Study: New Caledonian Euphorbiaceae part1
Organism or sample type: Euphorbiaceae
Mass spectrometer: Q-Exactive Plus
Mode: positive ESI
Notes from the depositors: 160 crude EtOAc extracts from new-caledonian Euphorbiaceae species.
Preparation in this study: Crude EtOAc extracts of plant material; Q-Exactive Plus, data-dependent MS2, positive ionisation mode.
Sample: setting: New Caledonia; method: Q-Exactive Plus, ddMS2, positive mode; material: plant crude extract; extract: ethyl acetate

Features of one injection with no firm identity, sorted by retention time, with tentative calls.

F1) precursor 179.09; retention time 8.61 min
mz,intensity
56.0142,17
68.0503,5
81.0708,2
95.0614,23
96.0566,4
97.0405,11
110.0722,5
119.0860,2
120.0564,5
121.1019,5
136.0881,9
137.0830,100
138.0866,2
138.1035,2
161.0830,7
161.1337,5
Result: By mass alone: 97.0405 C4H5N2O+, 95.0614 C5H7N2+, 68.0503 C4H6N+, 56.0142 C2H2NO+. No formula scored well. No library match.

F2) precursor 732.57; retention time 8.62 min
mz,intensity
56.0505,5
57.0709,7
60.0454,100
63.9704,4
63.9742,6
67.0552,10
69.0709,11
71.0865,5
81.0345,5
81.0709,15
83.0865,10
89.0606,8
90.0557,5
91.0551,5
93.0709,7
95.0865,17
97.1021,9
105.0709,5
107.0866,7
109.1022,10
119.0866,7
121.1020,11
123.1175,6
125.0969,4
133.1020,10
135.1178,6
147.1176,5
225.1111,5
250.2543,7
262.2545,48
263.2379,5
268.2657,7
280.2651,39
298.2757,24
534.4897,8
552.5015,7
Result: By mass alone: 147.1176 C11H15+, 135.1178 C10H15+, 133.1020 C10H13+, 123.1175 C9H15+, 121.1020 C9H13+, 119.0866 C9H11+, 109.1022 C8H13+, 107.0866 C8H11+, 97.1021 C7H13+, 95.0865 C7H11+, 93.0709 C7H9+, 91.0551 C7H7+, 89.0606 C4H9O2+, 83.0865 C6H11+, 81.0709 C6H9+, 71.0865 C5H11+, 69.0709 C5H9+, 67.0552 C5H7+, 60.0454 C2H6NO+, 57.0709 C4H9+, 56.0505 C3H6N+. No formula scored well. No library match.

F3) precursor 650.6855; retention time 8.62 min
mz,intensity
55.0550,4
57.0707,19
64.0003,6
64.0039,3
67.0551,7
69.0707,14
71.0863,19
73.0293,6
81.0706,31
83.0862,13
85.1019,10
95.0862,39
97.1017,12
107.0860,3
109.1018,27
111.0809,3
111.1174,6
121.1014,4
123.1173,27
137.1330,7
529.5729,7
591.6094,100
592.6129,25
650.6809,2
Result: By mass alone: 137.1330 C10H17+, 123.1173 C9H15+, 111.1174 C8H15+, 109.1018 C8H13+, 97.1017 C7H13+, 95.0862 C7H11+, 85.1019 C6H13+, 83.0862 C6H11+, 81.0706 C6H9+, 73.0293 C3H5O2+, 71.0863 C5H11+, 69.0707 C5H9+, 67.0551 C5H7+, 57.0707 C4H9+. No formula scored well. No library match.

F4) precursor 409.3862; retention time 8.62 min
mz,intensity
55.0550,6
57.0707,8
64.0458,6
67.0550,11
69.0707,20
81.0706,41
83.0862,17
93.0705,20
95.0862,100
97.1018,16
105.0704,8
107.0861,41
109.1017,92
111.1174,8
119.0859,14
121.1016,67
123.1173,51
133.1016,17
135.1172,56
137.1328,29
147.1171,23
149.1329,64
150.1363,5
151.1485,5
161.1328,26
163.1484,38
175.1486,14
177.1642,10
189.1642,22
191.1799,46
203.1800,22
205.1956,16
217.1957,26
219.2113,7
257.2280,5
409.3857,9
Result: By mass alone: 163.1484 C12H19+, 161.1328 C12H17+, 151.1485 C11H19+, 149.1329 C11H17+, 147.1171 C11H15+, 137.1328 C10H17+, 135.1172 C10H15+, 133.1016 C10H13+, 123.1173 C9H15+, 121.1016 C9H13+, 119.0859 C9H11+, 111.1174 C8H15+, 109.1017 C8H13+, 107.0861 C8H11+, 105.0704 C8H9+, 97.1018 C7H13+, 95.0862 C7H11+, 93.0705 C7H9+, 83.0862 C6H11+, 81.0706 C6H9+, 69.0707 C5H9+, 67.0550 C5H7+, 57.0707 C4H9+, 55.0550 C4H7+. No formula scored well. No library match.

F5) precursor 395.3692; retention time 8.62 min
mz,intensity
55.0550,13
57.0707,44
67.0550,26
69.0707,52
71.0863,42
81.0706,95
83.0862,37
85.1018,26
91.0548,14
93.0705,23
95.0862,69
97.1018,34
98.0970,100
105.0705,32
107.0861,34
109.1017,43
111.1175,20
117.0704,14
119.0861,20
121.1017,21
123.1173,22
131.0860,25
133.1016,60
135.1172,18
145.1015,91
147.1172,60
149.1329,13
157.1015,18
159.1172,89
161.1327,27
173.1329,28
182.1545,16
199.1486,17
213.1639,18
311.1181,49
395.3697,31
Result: By mass alone: 173.1329 C13H17+, 161.1327 C12H17+, 159.1172 C12H15+, 157.1015 C12H13+, 149.1329 C11H17+, 147.1172 C11H15+, 145.1015 C11H13+, 135.1172 C10H15+, 133.1016 C10H13+, 131.0860 C10H11+, 123.1173 C9H15+, 121.1017 C9H13+, 119.0861 C9H11+, 117.0704 C9H9+, 111.1175 C8H15+, 109.1017 C8H13+, 107.0861 C8H11+, 105.0705 C8H9+, 98.0970 C6H12N+, 97.1018 C7H13+, 95.0862 C7H11+, 93.0705 C7H9+, 91.0548 C7H7+, 85.1018 C6H13+, 83.0862 C6H11+, 81.0706 C6H9+, 71.0863 C5H11+, 69.0707 C5H9+, 67.0550 C5H7+, 57.0707 C4H9+, 55.0550 C4H7+. No formula scored well. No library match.

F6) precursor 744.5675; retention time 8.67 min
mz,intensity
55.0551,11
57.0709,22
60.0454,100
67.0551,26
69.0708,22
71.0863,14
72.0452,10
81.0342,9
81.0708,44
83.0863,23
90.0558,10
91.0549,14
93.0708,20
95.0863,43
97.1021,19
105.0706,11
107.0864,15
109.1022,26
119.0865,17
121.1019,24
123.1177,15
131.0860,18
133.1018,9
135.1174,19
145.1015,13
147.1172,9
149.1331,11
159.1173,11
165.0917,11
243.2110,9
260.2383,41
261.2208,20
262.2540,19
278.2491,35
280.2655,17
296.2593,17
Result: By mass alone: 159.1173 C12H15+, 149.1331 C11H17+, 147.1172 C11H15+, 145.1015 C11H13+, 135.1174 C10H15+, 133.1018 C10H13+, 131.0860 C10H11+, 123.1177 C9H15+, 121.1019 C9H13+, 119.0865 C9H11+, 109.1022 C8H13+, 107.0864 C8H11+, 105.0706 C8H9+, 97.1021 C7H13+, 95.0863 C7H11+, 93.0708 C7H9+, 91.0549 C7H7+, 90.0558 C3H8NO2+, 83.0863 C6H11+, 81.0708 C6H9+, 81.0342 C5H5O+, 72.0452 C3H6NO+, 71.0863 C5H11+, 69.0708 C5H9+, 67.0551 C5H7+, 60.0454 C2H6NO+, 57.0709 C4H9+, 55.0551 C4H7+. No formula scored well. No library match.

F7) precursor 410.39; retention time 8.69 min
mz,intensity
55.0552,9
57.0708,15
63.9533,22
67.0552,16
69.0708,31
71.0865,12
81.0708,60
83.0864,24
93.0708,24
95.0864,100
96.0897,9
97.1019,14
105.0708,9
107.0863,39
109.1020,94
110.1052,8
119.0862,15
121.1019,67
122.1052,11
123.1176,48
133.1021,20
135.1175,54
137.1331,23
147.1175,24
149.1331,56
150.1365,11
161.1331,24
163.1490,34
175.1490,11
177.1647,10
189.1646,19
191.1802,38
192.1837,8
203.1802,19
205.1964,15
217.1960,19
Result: By mass alone: 163.1490 C12H19+, 161.1331 C12H17+, 149.1331 C11H17+, 147.1175 C11H15+, 137.1331 C10H17+, 135.1175 C10H15+, 133.1021 C10H13+, 123.1176 C9H15+, 121.1019 C9H13+, 119.0862 C9H11+, 109.1020 C8H13+, 107.0863 C8H11+, 105.0708 C8H9+, 97.1019 C7H13+, 95.0864 C7H11+, 93.0708 C7H9+, 83.0864 C6H11+, 81.0708 C6H9+, 71.0865 C5H11+, 69.0708 C5H9+, 67.0552 C5H7+, 57.0708 C4H9+, 55.0552 C4H7+. No formula scored well. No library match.

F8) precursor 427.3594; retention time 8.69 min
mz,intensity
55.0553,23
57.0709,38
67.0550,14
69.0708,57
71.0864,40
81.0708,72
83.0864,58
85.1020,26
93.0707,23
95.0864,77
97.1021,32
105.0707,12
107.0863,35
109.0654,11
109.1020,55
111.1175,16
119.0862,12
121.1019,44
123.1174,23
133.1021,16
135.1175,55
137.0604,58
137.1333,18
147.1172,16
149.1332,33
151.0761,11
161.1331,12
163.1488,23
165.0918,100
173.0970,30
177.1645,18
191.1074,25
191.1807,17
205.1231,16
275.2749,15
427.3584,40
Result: By mass alone: 163.1488 C12H19+, 161.1331 C12H17+, 149.1332 C11H17+, 147.1172 C11H15+, 137.1333 C10H17+, 135.1175 C10H15+, 133.1021 C10H13+, 123.1174 C9H15+, 121.1019 C9H13+, 119.0862 C9H11+, 111.1175 C8H15+, 109.1020 C8H13+, 109.0654 C7H9O+, 107.0863 C8H11+, 105.0707 C8H9+, 97.1021 C7H13+, 95.0864 C7H11+, 93.0707 C7H9+, 85.1020 C6H13+, 83.0864 C6H11+, 81.0708 C6H9+, 71.0864 C5H11+, 69.0708 C5H9+, 67.0550 C5H7+, 57.0709 C4H9+, 55.0553 C4H7+. No formula scored well. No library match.

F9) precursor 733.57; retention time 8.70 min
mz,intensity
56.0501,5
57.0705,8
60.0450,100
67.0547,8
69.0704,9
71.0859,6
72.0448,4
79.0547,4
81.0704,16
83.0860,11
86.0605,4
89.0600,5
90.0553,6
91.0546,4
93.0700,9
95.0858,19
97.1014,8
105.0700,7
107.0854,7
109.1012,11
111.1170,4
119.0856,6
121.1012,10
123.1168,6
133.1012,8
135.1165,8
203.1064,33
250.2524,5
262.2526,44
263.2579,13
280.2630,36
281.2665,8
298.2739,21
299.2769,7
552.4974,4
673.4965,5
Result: A weak lead: HexCer 34:1;O4, C40H77NO10, [M+H]+. The selected precursor is its M+1 isotope peak.

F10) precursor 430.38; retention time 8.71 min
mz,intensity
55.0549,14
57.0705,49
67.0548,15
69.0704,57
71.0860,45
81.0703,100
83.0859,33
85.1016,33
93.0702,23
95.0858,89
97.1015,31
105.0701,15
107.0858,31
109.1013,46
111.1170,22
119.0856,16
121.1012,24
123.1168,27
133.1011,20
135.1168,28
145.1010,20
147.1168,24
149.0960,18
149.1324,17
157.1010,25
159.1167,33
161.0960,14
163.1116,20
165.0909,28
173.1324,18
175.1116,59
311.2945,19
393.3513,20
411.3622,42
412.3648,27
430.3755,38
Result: By mass alone: 173.1324 C13H17+, 159.1167 C12H15+, 157.1010 C12H13+, 149.1324 C11H17+, 147.1168 C11H15+, 145.1010 C11H13+, 135.1168 C10H15+, 133.1011 C10H13+, 123.1168 C9H15+, 121.1012 C9H13+, 119.0856 C9H11+, 111.1170 C8H15+, 109.1013 C8H13+, 107.0858 C8H11+, 105.0701 C8H9+, 97.1015 C7H13+, 95.0858 C7H11+, 93.0702 C7H9+, 85.1016 C6H13+, 83.0859 C6H11+, 81.0703 C6H9+, 71.0860 C5H11+, 69.0704 C5H9+, 67.0548 C5H7+, 57.0705 C4H9+, 55.0549 C4H7+. No formula scored well. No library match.

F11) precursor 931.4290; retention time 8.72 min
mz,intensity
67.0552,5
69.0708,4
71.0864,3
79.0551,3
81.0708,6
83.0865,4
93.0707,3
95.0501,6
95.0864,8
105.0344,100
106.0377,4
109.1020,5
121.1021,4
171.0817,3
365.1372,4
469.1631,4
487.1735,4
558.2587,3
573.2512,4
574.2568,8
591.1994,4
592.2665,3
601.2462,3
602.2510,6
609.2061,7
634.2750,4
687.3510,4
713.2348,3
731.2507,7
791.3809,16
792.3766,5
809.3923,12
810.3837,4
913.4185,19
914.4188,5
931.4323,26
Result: By mass alone: 95.0864 C7H11+, 95.0501 C6H7O+, 81.0708 C6H9+. No formula scored well. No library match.

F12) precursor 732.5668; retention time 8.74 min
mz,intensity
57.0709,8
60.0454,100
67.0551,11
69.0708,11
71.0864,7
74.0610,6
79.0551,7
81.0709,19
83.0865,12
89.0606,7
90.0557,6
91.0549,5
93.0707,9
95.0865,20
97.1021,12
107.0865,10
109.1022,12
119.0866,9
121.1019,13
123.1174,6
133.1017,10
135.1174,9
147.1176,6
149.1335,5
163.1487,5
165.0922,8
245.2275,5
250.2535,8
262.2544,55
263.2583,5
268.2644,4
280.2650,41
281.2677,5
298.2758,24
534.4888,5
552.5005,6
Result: By mass alone: 165.0922 C10H13O2+, 149.1335 C11H17+, 147.1176 C11H15+, 135.1174 C10H15+, 133.1017 C10H13+, 123.1174 C9H15+, 121.1019 C9H13+, 119.0866 C9H11+, 109.1022 C8H13+, 107.0865 C8H11+, 97.1021 C7H13+, 95.0865 C7H11+, 93.0707 C7H9+, 90.0557 C3H8NO2+, 89.0606 C4H9O2+, 83.0865 C6H11+, 81.0709 C6H9+, 79.0551 C6H7+, 74.0610 C3H8NO+, 71.0864 C5H11+, 69.0708 C5H9+, 67.0551 C5H7+, 60.0454 C2H6NO+, 57.0709 C4H9+. No formula scored well. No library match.

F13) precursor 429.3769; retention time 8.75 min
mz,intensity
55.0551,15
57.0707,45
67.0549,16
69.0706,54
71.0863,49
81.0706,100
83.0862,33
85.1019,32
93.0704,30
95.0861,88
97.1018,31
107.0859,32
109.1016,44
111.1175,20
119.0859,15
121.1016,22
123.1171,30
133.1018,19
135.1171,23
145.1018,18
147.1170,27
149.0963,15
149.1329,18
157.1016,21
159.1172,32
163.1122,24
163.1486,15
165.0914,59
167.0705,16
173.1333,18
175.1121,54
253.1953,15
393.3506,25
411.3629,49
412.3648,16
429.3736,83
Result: By mass alone: 173.1333 C13H17+, 163.1486 C12H19+, 159.1172 C12H15+, 157.1016 C12H13+, 149.1329 C11H17+, 147.1170 C11H15+, 145.1018 C11H13+, 135.1171 C10H15+, 133.1018 C10H13+, 123.1171 C9H15+, 121.1016 C9H13+, 119.0859 C9H11+, 111.1175 C8H15+, 109.1016 C8H13+, 107.0859 C8H11+, 97.1018 C7H13+, 95.0861 C7H11+, 93.0704 C7H9+, 85.1019 C6H13+, 83.0862 C6H11+, 81.0706 C6H9+, 71.0863 C5H11+, 69.0706 C5H9+, 67.0549 C5H7+, 57.0707 C4H9+, 55.0551 C4H7+. No formula scored well. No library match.

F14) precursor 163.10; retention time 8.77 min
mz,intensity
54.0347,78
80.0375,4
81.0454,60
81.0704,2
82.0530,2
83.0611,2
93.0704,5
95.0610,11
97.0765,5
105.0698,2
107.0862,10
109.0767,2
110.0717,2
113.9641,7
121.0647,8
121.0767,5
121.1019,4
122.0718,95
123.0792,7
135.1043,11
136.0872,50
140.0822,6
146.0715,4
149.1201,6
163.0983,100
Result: By mass alone: 107.0862 C8H11+, 95.0610 C5H7N2+, 93.0704 C7H9+, 81.0454 C4H5N2+, 54.0347 C3H4N+. No formula scored well. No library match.

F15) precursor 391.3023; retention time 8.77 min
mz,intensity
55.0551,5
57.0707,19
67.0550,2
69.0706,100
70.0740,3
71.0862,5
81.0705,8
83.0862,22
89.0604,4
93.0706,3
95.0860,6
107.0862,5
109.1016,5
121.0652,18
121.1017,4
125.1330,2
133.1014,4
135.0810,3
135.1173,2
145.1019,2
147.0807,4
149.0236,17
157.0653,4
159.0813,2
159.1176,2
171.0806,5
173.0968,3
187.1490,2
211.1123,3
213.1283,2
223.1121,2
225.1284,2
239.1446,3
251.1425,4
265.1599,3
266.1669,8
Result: By mass alone: 121.0652 C8H9O+, 95.0860 C7H11+, 83.0862 C6H11+, 81.0705 C6H9+, 71.0862 C5H11+, 69.0706 C5H9+, 57.0707 C4H9+, 55.0551 C4H7+. No formula scored well. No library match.

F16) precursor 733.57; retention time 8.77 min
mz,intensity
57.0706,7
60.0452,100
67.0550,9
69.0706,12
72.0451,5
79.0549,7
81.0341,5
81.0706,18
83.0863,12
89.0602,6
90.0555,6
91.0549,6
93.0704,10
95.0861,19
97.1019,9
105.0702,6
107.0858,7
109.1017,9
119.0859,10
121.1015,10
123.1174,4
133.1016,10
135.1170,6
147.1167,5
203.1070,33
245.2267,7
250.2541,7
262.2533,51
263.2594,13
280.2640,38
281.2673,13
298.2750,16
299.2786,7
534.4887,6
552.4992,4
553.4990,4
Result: By mass alone: 147.1167 C11H15+, 135.1170 C10H15+, 133.1016 C10H13+, 121.1015 C9H13+, 119.0859 C9H11+, 109.1017 C8H13+, 107.0858 C8H11+, 105.0702 C8H9+, 97.1019 C7H13+, 95.0861 C7H11+, 93.0704 C7H9+, 91.0549 C7H7+, 90.0555 C3H8NO2+, 89.0602 C4H9O2+, 83.0863 C6H11+, 81.0706 C6H9+, 81.0341 C5H5O+, 79.0549 C6H7+, 69.0706 C5H9+, 67.0550 C5H7+, 60.0452 C2H6NO+, 57.0706 C4H9+. No formula scored well. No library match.
